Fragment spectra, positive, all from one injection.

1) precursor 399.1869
s (50-100%): 70.065 [C4H8N+] | m (15-50%): 114.054 [C5H8NO2+]	201.123 [C9H17N2O3+]	274.215	381.176 [C17H25N4O6+] | w (0-15%): 105.049	142.049 [C6H8NO3+]	200.858	296.124 [C15H20O6+•]	370.862
What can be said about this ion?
Ion C17H27N4O7+, likely [M+H]+ of C17H26N4O7; structure open. Class: Polypeptides. A better scan would help confirm this. (p = 0.77). Elutes at 236 s. CE 35.

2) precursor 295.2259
s (50-100%): 81.070 [C6H9+]	161.132 [C12H17+]	252.853	277.215 [C18H29O2+]
Annotation?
Ion formula C18H31O3+; adduct and structure open. (p = 1.00). Elutes at 237 s. CE 35.

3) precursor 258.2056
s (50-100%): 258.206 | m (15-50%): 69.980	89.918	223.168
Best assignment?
Tentative composition C14H28NO3+. Elutes at 237 s. CE 35.

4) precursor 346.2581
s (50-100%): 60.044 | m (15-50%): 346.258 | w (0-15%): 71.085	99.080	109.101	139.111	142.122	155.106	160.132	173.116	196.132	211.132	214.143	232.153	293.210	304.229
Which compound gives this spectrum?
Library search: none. Tentative formulas, best first: C18H36NO5+ (83% of fragment height). Top candidate: [M+H]+ of C18H35NO5. If C18H36NO5+: assigned ions: 232.153 C11H22NO4+, 173.116 C9H17O3+, 160.132 C8H18NO2+, 142.122 C8H16NO+, 109.101 C8H13+, 60.044 C2H6NO+. Elutes at 237 s. CE 35.

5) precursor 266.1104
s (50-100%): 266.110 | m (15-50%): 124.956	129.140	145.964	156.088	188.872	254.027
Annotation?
Tentative composition C10H17N3NaO4+. Another ion of the same compound would help confirm this. Elutes at 237 s. CE 35.

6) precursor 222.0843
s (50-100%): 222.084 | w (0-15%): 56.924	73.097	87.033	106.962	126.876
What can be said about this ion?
Ion formula C8H13N3NaO3+; adduct and structure open. Another ion of the same compound would help confirm this. Elutes at 237 s. CE 35.

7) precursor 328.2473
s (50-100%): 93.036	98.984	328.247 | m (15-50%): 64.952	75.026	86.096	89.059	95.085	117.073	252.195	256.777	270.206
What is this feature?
Tentative composition C18H34NO4+. Another ion of the same compound would help confirm this. Elutes at 238 s. CE 35.

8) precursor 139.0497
s (50-100%): 93.044 [C5H5N2+]	121.039 [C6H5N2O+]	139.050 [C6H7N2O2+ (precursor)] | m (15-50%): 58.917	68.904	78.033 [C5H4N+]	83.060 [C4H7N2+]	86.083	98.984	109.064	123.092	124.099
Identity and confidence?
Tentatively Urocanic acid, O=C(O)C=Cc1cnc[nH]1 (C6H6N2O2, [M+H]+). (p = 0.52) The spectrum may be mixed. Elutes at 238 s. CE 35.
Structure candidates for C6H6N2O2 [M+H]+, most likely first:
  Urocanic acid, O=C(O)C=Cc1cnc[nH]1 52%
  Nicoxamat, O=C(NO)c1cccnc1 4%
  4-aminonicotinic acid, Nc1ccncc1C(=O)O 4%
  2-aminonicotinic acid, Nc1ncccc1C(=O)O 3%
  other 37%

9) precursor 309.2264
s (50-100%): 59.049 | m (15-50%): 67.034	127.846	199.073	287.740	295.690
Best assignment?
Tentative composition C15H33O6+. A better scan would help confirm this. The spectrum may be mixed. Elutes at 239 s. CE 35.

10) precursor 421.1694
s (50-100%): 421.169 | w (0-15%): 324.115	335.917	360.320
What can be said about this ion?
Tentative composition C17H26N4NaO7+. Another ion of the same compound would help confirm this. Elutes at 239 s. CE 35.

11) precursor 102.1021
s (50-100%): 102.102 [C4H12N3+ (precursor)] | m (15-50%): 60.055	60.080 [C3H10N+]	85.076 [C4H9N2+] | w (0-15%): 55.033	58.065 [C3H8N+]	74.096
Annotation?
Tentatively 2-propylguanidine, CCCN=C(N)N (C4H11N3, [M+H]+). Class: Organonitrogen compounds. (p = 0.53). Elutes at 240 s. CE 35.
Structure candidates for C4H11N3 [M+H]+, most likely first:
  2-propylguanidine, CCCN=C(N)N 53%
  other 47%

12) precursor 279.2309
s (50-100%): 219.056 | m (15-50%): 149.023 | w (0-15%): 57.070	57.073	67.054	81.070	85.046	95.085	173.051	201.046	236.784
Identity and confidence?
Ion formula C18H31O2+; adduct and structure open. A better scan would help confirm this. Some main peaks are unassigned, so the spectrum may be mixed. The spectrum may be mixed. Elutes at 240 s. CE 35.

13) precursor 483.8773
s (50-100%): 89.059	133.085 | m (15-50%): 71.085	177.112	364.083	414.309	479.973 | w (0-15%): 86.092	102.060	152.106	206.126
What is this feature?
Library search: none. No confident formula. The spectrum may be mixed. Elutes at 242 s. CE 35.

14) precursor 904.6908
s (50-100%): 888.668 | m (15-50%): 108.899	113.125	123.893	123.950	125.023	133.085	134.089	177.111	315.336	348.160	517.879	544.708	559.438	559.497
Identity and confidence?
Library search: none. No confident formula. Elutes at 242 s. CE 35.

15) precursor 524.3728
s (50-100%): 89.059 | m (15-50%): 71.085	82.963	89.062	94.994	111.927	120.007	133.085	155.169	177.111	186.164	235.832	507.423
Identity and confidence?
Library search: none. No confident formula. The spectrum may be mixed. Elutes at 242 s. CE 35.

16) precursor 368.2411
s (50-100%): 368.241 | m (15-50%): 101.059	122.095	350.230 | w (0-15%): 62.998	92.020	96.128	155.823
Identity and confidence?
Tentative composition C20H34NO5+. A better scan would help confirm this. Elutes at 243 s. CE 35.

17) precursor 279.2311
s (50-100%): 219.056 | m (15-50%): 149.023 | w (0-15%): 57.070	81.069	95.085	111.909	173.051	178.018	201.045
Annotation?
Ion formula C18H31O2+; adduct and structure open. A better scan would help confirm this. The spectrum may be mixed. Elutes at 243 s. CE 35.

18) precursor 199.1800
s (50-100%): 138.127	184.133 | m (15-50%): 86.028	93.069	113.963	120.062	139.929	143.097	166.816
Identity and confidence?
Tentative composition C11H23N2O+. Some main peaks are unassigned, so the spectrum may be mixed. Elutes at 244 s. CE 35.

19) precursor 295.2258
s (50-100%): 81.070 [C6H9+]	115.972	142.888	277.215 [C18H29O2+]
Which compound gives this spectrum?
Ion formula C18H31O3+; adduct and structure open. (p = 1.00). Elutes at 244 s. CE 35.

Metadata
Source: Homo sapiens
Acquired on: Obitrap ID-X Tribrid
Sample: clinical group: deceased body donor; material: tibial bone; decomposition stage: Skeletonised; method: HILIC, positive ESI, metabolomics; time: 872 days post-mortem
Study: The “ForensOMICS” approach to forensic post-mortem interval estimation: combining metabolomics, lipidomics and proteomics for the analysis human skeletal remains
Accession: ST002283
